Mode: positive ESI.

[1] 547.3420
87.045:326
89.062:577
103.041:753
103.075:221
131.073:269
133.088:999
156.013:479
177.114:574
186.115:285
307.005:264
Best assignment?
Small ions: 89.062 C4H9O2+, 87.045 C4H7O2+. Possible markers: 89.062 (polyethylene glycol unit). RT = 204 s

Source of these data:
Source given for the study: environmental samples
Instrument: maXis
Preparation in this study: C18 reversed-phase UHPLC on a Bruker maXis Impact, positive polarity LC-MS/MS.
This injection: setting: cave; material: bacterial isolate
Title: Cave Bacteria Metabolic Profiling
Tags: Cave Bacteria
Repository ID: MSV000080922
